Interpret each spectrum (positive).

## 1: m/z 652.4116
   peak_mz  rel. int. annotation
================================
   84.0442       0.08
   86.0961       0.24
   89.0593       0.44  C4H9O2+
  115.0864       0.08
  120.0807       0.10
  133.0856       0.23
  136.0755       0.12
  147.0762       0.14
  169.1334       0.20
  197.1288       0.10
  201.1234       0.27
  215.1389       0.17
  226.1188       0.53
  244.1294       1.00
  325.1874       0.55 C17H27NO5+•
  358.1622       0.09
  438.2721       0.25
  440.2533       0.11
Annotation: Ion formula probably C28H62NO15+. This scan alone may not settle the call. It comes off at 4.5 min.

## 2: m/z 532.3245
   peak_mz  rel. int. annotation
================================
   72.0805       0.38  C4H10N+
   86.0961       0.78  C5H12N+
  120.0804       0.45  C8H10N+
  122.0709       0.72  C6H8N3+
  124.0866       0.69 C6H10N3+
  141.1019       0.49 C7H13N2O+
  169.0971       0.32 C8H13N2O2+
  169.1332       0.38 C9H17N2O+
  197.1282       0.45 C10H17N2O2+
  200.1393       0.69 C9H18N3O2+
  215.1391       0.96 C10H19N2O3+
  217.1337       0.20 C13H17N2O+
  229.1549       0.34 C11H21N2O3+
  263.1392       1.00 C14H19N2O3+
  265.1547       0.29 C14H21N2O3+
  268.1661       0.25 C13H22N3O3+
  411.2617       0.25 C20H35N4O5+
  532.3169       0.34
Annotation: Ion formula probably C26H42N7O5+. It comes off at 4.5 min.

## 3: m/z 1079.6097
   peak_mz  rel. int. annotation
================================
  183.1491       0.06 C10H19N2O+
  200.1393       0.12 C9H18N3O2+
  211.1440       0.05 C11H19N2O2+
  215.1391       0.10 C10H19N2O3+
  308.1973       0.19 C16H26N3O3+
  391.2351       0.10
  409.2456       0.14
  519.2918       0.05
  537.3030       0.13
  610.3559       0.06
  620.3397       0.14
  636.3712       0.05
  638.3508       0.25
  764.4294       0.08
  834.4706       0.10
  852.4812       1.00
  865.4758       0.26
 1079.6069       0.40 precursor
Annotation: Tentatively CCC(C)C(NC(=O)C(N)CC(N)=O)C(=O)N1CCCC1C(=O)N1CCCC1C(=O)NC(CC(C)C)C(=O)NC(C(=O)NC(CCC(N)=O)C(=O)NC(C(=O)N1CCCC1C(=O)NC(C(=O)O)C(C)C)C(C)O)C(C)O or a related isomer (C49H82N12O15, [M+H]+). Class: Polypeptides. It comes off at 4.5 min.
Ranked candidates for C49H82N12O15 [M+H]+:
CCC(C)C(NC(=O)C(N)CC(N)=O)C(=O)N1CCCC1C(=O)N1CCCC1C(=O)NC(CC(C)C)C(=O)NC(C(=O)NC(CCC(N)=O)C(=O)NC(C(=O)N1CCCC1C(=O)NC(C(=O)O)C(C)C)C(C)O)C(C)O 23%
something else 77%

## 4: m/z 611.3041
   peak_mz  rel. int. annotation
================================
   86.0964       0.08  C5H12N+
  127.0866       0.10 C6H11N2O+
  132.1020       0.05 C6H14NO2+
  155.0815       0.40 C7H11N2O2+
  159.0766       0.06 C6H11N2O3+
  187.0714       0.09 C7H11N2O4+
  197.1285       0.11 C10H17N2O2+
  243.1343       0.25
  256.1294       0.11 C11H18N3O4+
  284.1246       0.68 C12H18N3O5+
  302.1352       0.09 C12H20N3O6+
  318.1662       0.05 C13H24N3O6+
  397.2094       0.05
  415.2191       1.00 C18H31N4O7+
Annotation: Ion C27H43N6O10+, likely [M+H]+ of C27H42N6O10; structure open. It comes off at 4.5 min.

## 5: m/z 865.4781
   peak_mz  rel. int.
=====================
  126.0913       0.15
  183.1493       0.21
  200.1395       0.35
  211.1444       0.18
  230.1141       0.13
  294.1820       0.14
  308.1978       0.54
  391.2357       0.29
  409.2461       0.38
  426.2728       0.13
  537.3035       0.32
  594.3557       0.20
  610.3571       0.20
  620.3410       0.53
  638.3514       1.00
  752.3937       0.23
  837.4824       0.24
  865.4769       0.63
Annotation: Neutral losses: CO to 837.4824. By mass alone: 126.0913 C7H12NO+. No formula scored well. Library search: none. It comes off at 4.5 min.

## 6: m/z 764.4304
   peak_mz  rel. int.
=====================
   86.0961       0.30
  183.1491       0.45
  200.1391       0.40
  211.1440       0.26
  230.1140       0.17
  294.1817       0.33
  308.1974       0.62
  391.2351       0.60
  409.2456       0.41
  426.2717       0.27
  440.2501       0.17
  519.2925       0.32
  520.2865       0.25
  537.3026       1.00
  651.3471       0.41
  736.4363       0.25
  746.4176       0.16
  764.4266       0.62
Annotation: Neutral losses: H2O to 746.4176, CO to 736.4363. By mass alone: 86.0961 C5H12N+. No formula scored well. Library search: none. It comes off at 4.5 min.

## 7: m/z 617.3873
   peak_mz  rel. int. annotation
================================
   86.0965       0.36  C5H12N+
  120.0810       0.17  C8H10N+
  127.0867       0.45 C6H11N2O+
  155.0816       0.24 C7H11N2O2+
  157.1337       0.44 C8H17N2O+
  173.1287       0.16 C8H17N2O2+
  183.1494       0.96 C10H19N2O+
  185.0924       0.20 C8H13N2O3+
  185.1286       0.16 C9H17N2O2+
  201.1238       0.12 C9H17N2O3+
  211.1443       0.44 C11H19N2O2+
  217.1341       0.14 C13H17N2O+
  268.1662       0.10 C13H22N3O3+
  284.1375       0.10
  316.1871       1.00 C14H26N3O5+
  351.2026       0.23
  369.2134       0.24
  468.2806       0.16 C22H38N5O6+
Annotation: Ion C28H53N6O9+, likely [M+H]+ of C28H52N6O9; structure open. This scan alone may not settle the call. It comes off at 4.5 min.

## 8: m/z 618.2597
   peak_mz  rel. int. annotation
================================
   86.0963       0.06  C5H12N+
  116.0707       0.09 C5H10NO2+
  120.0808       0.05  C8H10N+
  167.0818       0.08 C8H11N2O2+
  183.1497       0.09 C10H19N2O+
  195.0769       0.09 C9H11N2O3+
  211.1447       0.05 C11H19N2O2+
  217.1343       1.00 C13H17N2O+
  245.1295       0.23 C14H17N2O2+
  259.0757       0.22
  293.1624       0.04
  316.1882       0.05
  317.1918       0.04
  328.1341       0.05
  356.1289       0.09
  360.1932       0.15
  475.2032       0.16
  503.1980       0.09
Annotation: Ion C29H40N5O8S+, likely [M+H]+ of C29H39N5O8S; structure open. Class: Polypeptides. This scan alone may not settle the call. It comes off at 4.5 min.
Ranked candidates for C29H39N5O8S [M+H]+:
CS(=O)CCC(NC(=O)C1CCC(=O)N1)C(=O)N1CCCC1C(=O)NC(Cc1ccccc1)C(=O)N1CCCC1C(=O)O (in silico) 12%
something else 88%

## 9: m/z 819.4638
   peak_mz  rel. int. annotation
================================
  116.0705       0.07 C5H10NO2+
  169.1336       0.20 C9H17N2O+
  197.1284       0.05 C10H17N2O2+
  213.1236       1.00 C10H17N2O3+
  255.0882       0.05 C13H11N4O2+
  292.1300       0.07
  310.1399       0.05
  381.2138       0.17
  409.2090       0.31
  480.2805       0.09
  508.2756       0.37
  607.3431       0.11
Annotation: Ion formula probably C39H63N8O11+. It comes off at 4.5 min.

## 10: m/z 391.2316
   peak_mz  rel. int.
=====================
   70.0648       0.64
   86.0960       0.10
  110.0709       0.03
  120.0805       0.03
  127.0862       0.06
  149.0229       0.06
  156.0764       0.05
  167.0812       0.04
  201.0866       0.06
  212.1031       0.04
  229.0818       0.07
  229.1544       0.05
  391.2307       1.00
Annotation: By mass alone: 156.0764 C6H10N3O2+, 86.0960 C5H12N+, 70.0648 C4H8N+. Formula candidates: C15H31N6O6+ 0.15. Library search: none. It comes off at 4.5 min.

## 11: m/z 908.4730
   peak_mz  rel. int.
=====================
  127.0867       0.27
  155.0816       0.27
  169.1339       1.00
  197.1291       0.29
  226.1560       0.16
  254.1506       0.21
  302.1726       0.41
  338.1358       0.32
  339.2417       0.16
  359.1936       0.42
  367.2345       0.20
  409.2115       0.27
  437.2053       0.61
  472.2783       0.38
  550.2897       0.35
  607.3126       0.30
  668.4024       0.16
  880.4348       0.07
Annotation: By mass alone: 169.1339 C9H17N2O+, 155.0816 C7H11N2O2+, 127.0867 C6H11N2O+. No formula scored well. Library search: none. It comes off at 4.5 min.

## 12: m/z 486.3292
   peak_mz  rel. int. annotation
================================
   70.0650       0.33   C4H8N+
   72.0807       0.29  C4H10N+
   86.0963       1.00  C5H12N+
  113.0709       0.07 C5H9N2O+
  141.0659       0.15 C6H9N2O2+
  143.1180       0.19 C7H15N2O+
  157.0972       0.28 C7H13N2O2+
  157.1336       0.15 C8H17N2O+
  169.1334       0.08 C9H17N2O+
  171.1128       0.12 C8H15N2O2+
  185.0921       0.64 C8H13N2O3+
  185.1286       0.18 C9H17N2O2+
  189.1232       0.09 C8H17N2O3+
  199.1806       0.14 C11H23N2O+
  242.1502       0.11 C11H20N3O3+
  270.1816       0.11 C13H24N3O3+
  284.1972       0.09 C14H26N3O3+
  298.1768       0.10 C14H24N3O4+
Annotation: Ion C23H44N5O6+, likely [M+H]+ of C23H43N5O6; structure open. It comes off at 4.5 min.

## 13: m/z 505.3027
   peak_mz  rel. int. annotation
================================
   70.0651       0.44   C4H8N+
   86.0964       0.06  C5H12N+
   89.0597       0.05
  136.0757       0.11 C8H10NO+
  229.1547       1.00 C11H21N2O3+
  249.1598       0.09 C14H21N2O2+
Annotation: Tentatively CCC(C)C(NC(=O)C1CCCN1C(=O)C(NC(=O)C(N)Cc1ccc(O)cc1)C(C)CC)C(=O)O or a related isomer (C26H40N4O6, [M+H]+). It comes off at 4.5 min.

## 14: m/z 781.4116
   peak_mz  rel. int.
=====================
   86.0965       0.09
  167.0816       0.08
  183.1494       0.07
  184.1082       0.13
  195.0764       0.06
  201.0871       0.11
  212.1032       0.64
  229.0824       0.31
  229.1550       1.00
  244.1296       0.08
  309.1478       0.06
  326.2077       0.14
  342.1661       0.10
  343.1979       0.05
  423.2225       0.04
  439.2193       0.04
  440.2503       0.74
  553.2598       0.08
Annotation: By mass alone: 167.0816 C8H11N2O2+, 86.0965 C5H12N+. No formula scored well. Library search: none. It comes off at 4.6 min.

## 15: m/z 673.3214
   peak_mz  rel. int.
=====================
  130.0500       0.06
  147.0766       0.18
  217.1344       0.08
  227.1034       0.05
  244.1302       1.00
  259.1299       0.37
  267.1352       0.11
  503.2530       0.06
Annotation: By mass alone: 147.0766 C5H11N2O3+, 130.0500 C5H8NO3+. No formula scored well. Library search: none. It comes off at 4.6 min.

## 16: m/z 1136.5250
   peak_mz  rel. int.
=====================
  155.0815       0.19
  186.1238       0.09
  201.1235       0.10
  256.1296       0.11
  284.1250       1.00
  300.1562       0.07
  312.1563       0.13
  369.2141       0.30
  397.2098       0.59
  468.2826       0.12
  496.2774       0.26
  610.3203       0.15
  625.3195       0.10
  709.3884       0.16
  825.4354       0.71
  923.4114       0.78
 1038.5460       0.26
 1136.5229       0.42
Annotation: Neutral losses: H3PO4 to 1038.5460. By mass alone: 155.0815 C7H11N2O2+. No formula scored well. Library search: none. It comes off at 4.6 min.

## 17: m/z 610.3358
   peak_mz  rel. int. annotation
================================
   86.0962       0.08  C5H12N+
  110.0711       0.34  C5H8N3+
  183.1493       0.12 C10H19N2O+
  214.0978       0.35 C12H12N3O+
  223.1556       0.13 C11H19N4O+
  232.1086       0.23 C12H14N3O2+
  241.1089       0.20 C13H13N4O+
  251.1506       0.24 C12H19N4O2+
  252.0772       0.10 C14H10N3O2+
  259.1194       1.00 C13H15N4O2+
  270.0880       0.36 C14H12N3O3+
  284.1249       0.10
  287.1147       0.18 C14H15N4O3+
  372.2043       0.44
  383.1729       0.11
  400.1996       0.70
  582.3412       0.09 C30H44N7O5+ loss of CO
  610.3358       0.22 precursor
Annotation: Ion C31H44N7O6+, likely [M+H]+ of C31H43N7O6; structure open. It comes off at 4.6 min.

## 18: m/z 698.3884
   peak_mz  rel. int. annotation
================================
   86.0983       0.15
   89.0615       0.08
  127.0895       0.11
  155.0852       0.25  C12H11+
  183.1538       0.33
  211.1495       0.15
  217.1391       0.17
  240.1768       0.08
  243.1405       0.11
  244.1355       0.10
  245.1350       0.11 C8H17N6O3+
  252.1407       0.08
  268.1730       0.08 C7H22N7O4+
  300.2000       0.27 C8H26N7O5+
  337.2323       0.33 C15H33N2O6+
  357.2223       0.15
  365.2282       0.22
  454.2784       1.00
Annotation: Ion formula probably C35H52N7O8+. It comes off at 4.6 min.
Ranked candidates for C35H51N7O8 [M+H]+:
CCC(C)C(NC(=O)C1CCCN1C(=O)CNC(=O)C1CCCN1C(=O)C(Cc1ccccc1)NC(=O)C1CCCN1)C(=O)NC(C)C(=O)O (in silico) 9%
CC(C)CC(NC(=O)C1CCCN1C(=O)CNC(=O)C1CCCN1C(=O)C(Cc1ccccc1)NC(=O)C1CCCN1)C(=O)NC(C)C(=O)O (in silico) 5%
something else 86%

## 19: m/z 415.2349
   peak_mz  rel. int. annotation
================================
   70.0650       1.00   C4H8N+
   86.0963       0.29  C5H12N+
   89.0596       0.05
  157.1336       0.06 C8H17N2O+
  183.1495       0.91 C10H19N2O+
  188.0709       0.15 C11H10NO2+
  205.0976       0.07 C11H13N2O2+
  211.1445       0.17 C11H19N2O2+
Annotation: Tentatively CCC(C)C(NC(=O)C1CCCN1)C(=O)NC(Cc1c[nH]c2ccccc12)C(=O)O or a related isomer (C22H30N4O4, [M+H]+). It comes off at 4.6 min.
Ranked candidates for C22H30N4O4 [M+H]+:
CC(C)CC(NC(=O)C1CCCN1)C(=O)NC(Cc1c[nH]c2ccccc12)C(=O)O 23%
CCC(C)C(NC(=O)C1CCCN1)C(=O)NC(Cc1c[nH]c2ccccc12)C(=O)O 10%
something else 67%

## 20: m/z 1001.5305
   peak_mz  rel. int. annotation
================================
  136.0757       0.81 C8H10NO+
  155.0816       0.29 C7H11N2O2+
  169.1337       1.00 C9H17N2O+
  170.1367       0.28
  181.0967       0.34 C9H13N2O2+
  197.1284       0.68 C10H17N2O2+
  215.1398       0.65 C10H19N2O3+
  292.1302       0.41
  293.1343       0.40
  421.1735       0.34
  422.1742       0.31
  581.3682       0.32
  582.3713       0.50
  583.3738       0.62
  731.3818       0.54
  732.3838       0.84
  788.4055       0.33
  789.4045       0.65
Annotation: Ion formula probably C47H73N10O14+. It comes off at 4.6 min.

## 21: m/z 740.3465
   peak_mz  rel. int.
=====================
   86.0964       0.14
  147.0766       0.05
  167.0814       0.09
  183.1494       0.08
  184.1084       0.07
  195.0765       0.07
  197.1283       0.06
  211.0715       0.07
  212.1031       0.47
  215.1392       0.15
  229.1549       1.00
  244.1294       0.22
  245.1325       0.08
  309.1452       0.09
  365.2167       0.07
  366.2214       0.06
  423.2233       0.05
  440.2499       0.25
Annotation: By mass alone: 147.0766 C5H11N2O3+, 86.0964 C5H12N+. Formula candidates: C31H54N3O17+ 0.13. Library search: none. It comes off at 4.6 min.

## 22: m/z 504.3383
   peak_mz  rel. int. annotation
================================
   70.0651       1.00
   72.0808       0.15
   84.0444       0.06
   86.0964       0.06
   87.0441       0.12  C4H7O2+
   89.0597       0.77  C4H9O2+
  101.0710       0.06
  115.0866       0.04
  133.0610       0.09
  133.0860       0.46
  147.1017       0.04 C7H15O3+
  177.1124       0.08 C8H17O4+
  197.1287       0.05
  213.0874       0.17
  226.1191       0.23 C12H18O4+•
  230.1140       0.90
  339.2032       0.10
  468.2454       0.05
Annotation: The ion is C22H50NO11+. Class: Organooxygen compounds. This scan alone may not settle the call. It comes off at 4.6 min.

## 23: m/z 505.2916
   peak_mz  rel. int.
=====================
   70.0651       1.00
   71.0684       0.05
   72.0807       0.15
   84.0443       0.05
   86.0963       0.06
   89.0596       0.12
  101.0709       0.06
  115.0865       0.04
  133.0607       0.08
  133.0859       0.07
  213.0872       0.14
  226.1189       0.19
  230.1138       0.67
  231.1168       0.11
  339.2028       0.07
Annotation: By mass alone: 101.0709 C4H9N2O+, 89.0596 C4H9O2+, 86.0963 C5H12N+, 84.0443 C4H6NO+, 72.0807 C4H10N+, 70.0651 C4H8N+. Formula candidates: C27H41N2O7+ 0.43. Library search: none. It comes off at 4.6 min.

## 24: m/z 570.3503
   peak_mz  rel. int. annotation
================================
   86.0966       0.10  C5H12N+
  116.0707       0.05 C5H10NO2+
  133.0610       0.06 C4H9N2O3+
  213.0874       0.10 C9H13N2O4+
  215.1394       0.09 C10H19N2O3+
  230.1140       1.00 C9H16N3O4+
  243.1345       0.19 C11H19N2O4+
  356.2180       0.07 C17H30N3O5+
Annotation: Ion C27H48N5O8+, likely [M+H]+ of C27H47N5O8; structure open. This scan alone may not settle the call. It comes off at 4.6 min.

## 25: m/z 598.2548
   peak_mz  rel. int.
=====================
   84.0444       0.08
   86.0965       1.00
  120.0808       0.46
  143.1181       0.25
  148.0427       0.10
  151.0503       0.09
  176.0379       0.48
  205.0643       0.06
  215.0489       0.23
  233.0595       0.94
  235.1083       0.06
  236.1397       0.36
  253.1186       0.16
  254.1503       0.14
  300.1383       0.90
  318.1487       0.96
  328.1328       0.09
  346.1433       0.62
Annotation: By mass alone: 143.1181 C7H15N2O+, 120.0808 C8H10N+, 86.0965 C5H12N+, 84.0444 C4H6NO+. No formula scored well. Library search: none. It comes off at 4.6 min.

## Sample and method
Species: Escherichia coli
Acquired on: Orbitrap ID-X
Study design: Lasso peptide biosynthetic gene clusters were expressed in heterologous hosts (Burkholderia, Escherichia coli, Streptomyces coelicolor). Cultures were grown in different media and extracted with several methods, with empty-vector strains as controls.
Method: Orbitrap ID-X LC-MS/MS
Extract: XAD resin
Project: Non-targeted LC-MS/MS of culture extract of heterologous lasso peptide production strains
